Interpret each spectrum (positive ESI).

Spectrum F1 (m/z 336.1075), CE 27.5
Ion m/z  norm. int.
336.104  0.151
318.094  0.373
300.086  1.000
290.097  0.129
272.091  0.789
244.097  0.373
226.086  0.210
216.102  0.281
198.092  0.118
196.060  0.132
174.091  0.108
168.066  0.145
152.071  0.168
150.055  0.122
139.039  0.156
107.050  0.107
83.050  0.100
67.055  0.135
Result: Likely formula C16H17NO7 ([M+H]+, ion C16H18NO7+).

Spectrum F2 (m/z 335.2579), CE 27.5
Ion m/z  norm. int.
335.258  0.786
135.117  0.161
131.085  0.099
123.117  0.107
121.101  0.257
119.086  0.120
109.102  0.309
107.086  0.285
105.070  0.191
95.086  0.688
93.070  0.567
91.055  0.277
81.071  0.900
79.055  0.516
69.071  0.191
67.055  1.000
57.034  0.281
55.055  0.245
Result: Tentatively the lipid MG 18:3 (C21H36O4, [M+H-H2O]+).
Annotated peaks: 55.055 = C4H7+; 57.034 = C3H5O+; 67.055 = C5H7+; 69.071 = C5H9+; 79.055 = C6H7+; 81.071 = C6H9+; 91.055 = C7H7+; 93.070 = C7H9+; 95.086 = C7H11+; 105.070 = C8H9+; 107.086 = C8H11+; 109.102 = C8H13+; 119.086 = C9H11+; 121.101 = C9H13+; 123.117 = C9H15+; 131.085 = C10H11+; 135.117 = C10H15+; 335.258 = C21H35O3+ precursor

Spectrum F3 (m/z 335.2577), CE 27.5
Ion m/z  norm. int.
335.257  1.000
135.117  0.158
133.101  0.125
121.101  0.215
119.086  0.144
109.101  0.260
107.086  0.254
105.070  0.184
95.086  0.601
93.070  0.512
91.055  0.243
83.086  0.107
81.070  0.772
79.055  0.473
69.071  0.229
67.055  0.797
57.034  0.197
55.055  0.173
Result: Tentatively the lipid MG 18:3 (C21H36O4, [M+H-H2O]+).
Annotated peaks: 55.055 = C4H7+; 57.034 = C3H5O+; 67.055 = C5H7+; 69.071 = C5H9+; 79.055 = C6H7+; 81.070 = C6H9+; 83.086 = C6H11+; 91.055 = C7H7+; 93.070 = C7H9+; 95.086 = C7H11+; 105.070 = C8H9+; 107.086 = C8H11+; 109.101 = C8H13+; 119.086 = C9H11+; 121.101 = C9H13+; 133.101 = C10H13+; 135.117 = C10H15+; 335.257 = C21H35O3+ precursor

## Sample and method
Organism listed for the study: Cucurbita moschata
Instrument: Q Exactive
Study: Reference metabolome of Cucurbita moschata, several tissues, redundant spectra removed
